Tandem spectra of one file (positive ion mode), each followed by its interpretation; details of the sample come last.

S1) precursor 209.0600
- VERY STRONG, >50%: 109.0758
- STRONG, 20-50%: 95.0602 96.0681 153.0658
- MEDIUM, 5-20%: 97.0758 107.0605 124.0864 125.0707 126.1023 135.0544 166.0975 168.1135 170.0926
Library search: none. Formula: undetermined. By mass alone: 97.0758 C5H9N2+, 95.0602 C5H7N2+. Eluted at 0.2 min.

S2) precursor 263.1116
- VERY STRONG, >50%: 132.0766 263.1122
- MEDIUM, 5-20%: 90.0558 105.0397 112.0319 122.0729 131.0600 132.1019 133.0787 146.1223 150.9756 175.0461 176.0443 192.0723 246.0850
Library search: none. Formula candidates: C10H16N4NaO3+ (score 0.24, explains 61%). By mass alone: 131.0600 C8H7N2+, 90.0558 C3H8NO2+. Eluted at 0.3 min.

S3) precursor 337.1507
- VERY STRONG, >50%: 126.0547 [C6H8NO2+] 170.0920 [C7H12N3O2+] 196.0717 [C8H10N3O3+] 337.1507 [C15H21N4O5+ (precursor)]
- STRONG, 20-50%: 109.0762 [C6H9N2+] 126.1015 [C6H12N3+] 150.0551 [C8H8NO2+] 152.0824 [C7H10N3O+] 153.0652 [C7H9N2O2+] 319.1398 [C15H19N4O4+ loss of H2O]
- MEDIUM, 5-20%: 84.0446 [C4H6NO+] 96.0678 108.0438 [C6H6NO+] 124.0873 [C6H10N3+] 168.1123 [C8H14N3O+] 180.1122 [C9H14N3O+] 212.1029 [C9H14N3O3+] 224.1036 [C10H14N3O3+]
C15H21N4O5+; most likely C15H20N4O5 as [M+H]+. No structure assigned. Likely class: Carboxylic acids and derivatives. Estimated probability 0.87. Eluted at 0.4 min.

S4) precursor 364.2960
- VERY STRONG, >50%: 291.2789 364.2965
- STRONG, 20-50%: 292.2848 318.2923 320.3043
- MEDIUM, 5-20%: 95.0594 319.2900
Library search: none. Formula: undetermined. Mass differences fit CO2 to 320.3043. By mass alone: 95.0594 C5H7N2+. Eluted at 5.8 min.

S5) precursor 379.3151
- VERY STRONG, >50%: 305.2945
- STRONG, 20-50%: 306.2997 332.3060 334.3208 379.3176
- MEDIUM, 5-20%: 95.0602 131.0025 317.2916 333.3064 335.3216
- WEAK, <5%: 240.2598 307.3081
C22H40N3O2+; most likely C22H39N3O2 as [M+H]+. No structure assigned. Likely class: Carboxylic acids and derivatives. The selected precursor is its M+1 isotope peak. Estimated probability 0.86. Eluted at 6.1 min.

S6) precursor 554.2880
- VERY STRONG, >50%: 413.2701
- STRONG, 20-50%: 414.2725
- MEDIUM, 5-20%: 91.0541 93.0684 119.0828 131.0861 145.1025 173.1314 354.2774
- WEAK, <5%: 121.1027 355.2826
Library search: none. Formula: undetermined. Mass differences fit C2H8NO4P to 413.2701. By mass alone: 131.0861 C10H11+, 91.0541 C7H7+. Eluted at 7.0 min.

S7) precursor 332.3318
- VERY STRONG, >50%: 119.0854 [C9H11+]
- MEDIUM, 5-20%: 120.0882 149.0597 212.2373 [C14H30N+] 332.3311 [C23H42N+ (precursor)]
- WEAK, <5%: 105.0311
Likely dodecyl-[(4-ethylphenyl)methyl]-dimethylazanium, CCCCCCCCCCCC[N+](C)(C)Cc1ccc(CC)cc1 or a close isomer (C23H42N, [M]+). Likely class: Benzene and substituted derivatives. Estimated probability 0.75. Eluted at 7.5 min.
Chance of each structure for C23H42N [M]+: dodecyl-[(4-ethylphenyl)methyl]-dimethylazanium, CCCCCCCCCCCC[N+](C)(C)Cc1ccc(CC)cc1: 0.75 | none of these: 0.25

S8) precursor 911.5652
- VERY STRONG, >50%: 651.5350
- STRONG, 20-50%: 652.5396
- MEDIUM, 5-20%: 184.0759 283.0209 [C8H12O9P+] 341.3046 [C21H41O3+] 653.5428
Best ion formula, uncertain: C49H84O13P+. Estimated probability 0.57. Eluted at 8.8 min.

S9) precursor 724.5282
- VERY STRONG, >50%: 361.2740 [C23H37O3+]
- STRONG, 20-50%: 362.2777 364.2621
- MEDIUM, 5-20%: 119.0852 [C9H11+] 133.1010 [C10H13+] 203.1795 [C15H23+] 266.2838 [C18H36N+] 269.2261 [C20H29+] 279.2681 [C19H35O+] 583.5076 [C39H67O3+] 584.5096
- WEAK, <5%: 95.0859 [C7H11+] 121.1010 [C9H13+] 129.0555 365.2636
A weak lead: PE O-36:5, C41H74NO7P, [M+H]+. Estimated probability 0.55. Eluted at 9.4 min.

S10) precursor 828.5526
- VERY STRONG, >50%: 184.0733 645.4865 769.4794 [C43H71NaO8P+ loss of C3H9N] 828.5523 [C46H80NNaO8P+ (precursor)]
- STRONG, 20-50%: 146.9817 [C2H5NaO4P+] 646.4898 770.4824
- MEDIUM, 5-20%: 305.9839 623.5059 624.5074 647.4954 771.4868
- WEAK, <5%: 86.0952 164.9953 513.2374 [C27H39NaO6P+] 645.3859 [C35H59NaO7P+]
A weak lead: PC 38:6, C46H80NO8P, [M+Na]+. Estimated probability 0.66. Eluted at 9.6 min.

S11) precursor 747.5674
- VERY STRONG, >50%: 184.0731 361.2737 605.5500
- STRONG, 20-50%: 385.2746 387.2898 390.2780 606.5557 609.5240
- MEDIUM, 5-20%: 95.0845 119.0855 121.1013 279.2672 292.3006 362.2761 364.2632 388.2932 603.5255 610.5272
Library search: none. Formula: undetermined. By mass alone: 121.1013 C9H13+, 119.0855 C9H11+. Eluted at 9.6 min.

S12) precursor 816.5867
- VERY STRONG, >50%: 184.0733
- MEDIUM, 5-20%: 677.5513 [C45H73O4+] 816.5842 [C46H84NNaO7P+ (precursor)]
- WEAK, <5%: 185.0765
Best ion formula, uncertain: C46H84NNaO7P+. Likely class: Glycerophospholipids. Estimated probability 0.57. Eluted at 10.3 min.

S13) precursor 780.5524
- VERY STRONG, >50%: 184.0732
- STRONG, 20-50%: 146.9814 [C2H5NaO4P+] 597.4869 721.4757 [C39H71NaO8P+ loss of C3H9N] 780.5531
- MEDIUM, 5-20%: 185.0759 385.2741 [C25H37O3+] 386.2755 575.5049 576.5075 598.4896 722.4807
Best ion formula, uncertain: C42H80NNaO8P+. Likely class: Glycerophospholipids. Estimated probability 0.62. Eluted at 10.7 min.

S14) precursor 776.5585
- VERY STRONG, >50%: 184.0734 385.2744 [C25H37O3+]
- STRONG, 20-50%: 146.9805 386.2768 575.5038 [C37H67O4+] 597.4861 721.4808
- MEDIUM, 5-20%: 86.0962 [C5H12N+] 294.3166 [C20H40N+] 307.2993 [C21H39O+] 392.2896 [C20H43NO4P+] 465.2408 [C25H38O6P+] 576.5099 598.4925 [C35H69NO4P+] 635.5386 [C43H71O3+] 722.4829 774.5414 774.5975
Best ion formula, uncertain: C45H79NO7P+. Estimated probability 0.53. Eluted at 10.9 min.

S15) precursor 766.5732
- VERY STRONG, >50%: 184.0732
- STRONG, 20-50%: 623.5036 627.5338 [C41H71O4+]
- MEDIUM, 5-20%: 185.0772 341.3039 [C21H41O3+] 624.5074 628.5363 766.5741 [C44H81NO7P+ (precursor)]
Best ion formula, uncertain: C44H81NO7P+. Likely class: Glycerophospholipids. Estimated probability 0.89. Eluted at 11.2 min.

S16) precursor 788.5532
- VERY STRONG, >50%: 184.0727
- STRONG, 20-50%: 649.5204 [C43H69O4+] 729.4849 [C41H71NaO7P+ loss of C3H9N] 788.5575 [C44H80NNaO7P+ (precursor)]
- MEDIUM, 5-20%: 120.9648 146.9817 [C2H5NaO4P+] 164.0104 185.0752 605.4760 627.5359 [C41H71O4+] 645.4864 646.4769 650.5195 730.4807 [C40H70NNaO7P+ loss of C4H10] 743.4589 747.4919 786.5015
- WEAK, <5%: 279.2669
Best ion formula, uncertain: C44H80NNaO7P+. Likely class: Glycerophospholipids. Estimated probability 0.58. Eluted at 11.4 min.

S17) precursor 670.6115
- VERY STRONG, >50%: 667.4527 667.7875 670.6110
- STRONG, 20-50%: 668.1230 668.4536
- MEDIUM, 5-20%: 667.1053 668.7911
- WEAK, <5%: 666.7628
Composition C42H81NNaO3+; not identified further. Another ion of the same compound would help confirm this. Much of the strong signal is not assigned to this ion. Eluted at 11.8 min.

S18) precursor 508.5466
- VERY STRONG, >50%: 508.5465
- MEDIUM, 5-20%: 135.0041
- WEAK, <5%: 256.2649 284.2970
Composition C34H70NO+; not identified further. A better scan would help confirm this. Eluted at 12.0 min.

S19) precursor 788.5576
- VERY STRONG, >50%: 184.0733 729.4848 [C41H71NaO7P+ loss of C3H9N]
- STRONG, 20-50%: 146.9822 [C2H5NaO4P+] 730.4891 788.5546 [C44H80NNaO7P+ (precursor)]
- MEDIUM, 5-20%: 164.0060 185.0752 279.2673 [C19H35O+] 583.5078 605.4893 606.4969 649.5168 650.5251 731.4907 747.4947 785.5228 786.0099 786.5105
Best ion formula, uncertain: C44H80NNaO7P+. Likely class: Glycerophospholipids. Estimated probability 0.58. Eluted at 12.6 min.

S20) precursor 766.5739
- VERY STRONG, >50%: 184.0729
- MEDIUM, 5-20%: 185.0754 341.3043 [C21H41O3+] 623.5047 [C41H67O4+] 627.5361 [C41H71O4+] 628.5389 766.5704 [C44H81NO7P+ (precursor)]
Best ion formula, uncertain: C44H81NO7P+. Likely class: Glycerophospholipids. Estimated probability 0.87. Eluted at 13.1 min.

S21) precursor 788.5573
- VERY STRONG, >50%: 184.0731
- STRONG, 20-50%: 729.4858 [C41H71NaO7P+ loss of C3H9N]
- MEDIUM, 5-20%: 146.9812 [C2H5NaO4P+] 164.0083 [C2H8NNaO4P+] 185.0769 649.5187 730.4880 785.5848 788.5552 [C44H80NNaO7P+ (precursor)]
- WEAK, <5%: 279.2679 [C19H35O+] 605.4925 605.5505 747.4958
Best ion formula, uncertain: C44H80NNaO7P+. Likely class: Glycerophospholipids. Estimated probability 0.58. Eluted at 13.2 min.

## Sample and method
Source given for the study: food metagenome
MS platform: maXis
Study design: A reference collection of about 3500 food and beverage samples from the Global FoodOmics Project, analysed by untargeted LC-MS/MS to support a food-specific spectral search tool. The runs are not arranged as a controlled experiment with comparison groups.
Extract: ethanol
Material: food and beverage
Method: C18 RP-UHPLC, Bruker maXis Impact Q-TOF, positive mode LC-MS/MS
Dataset: Global Foodomics dataset 3500
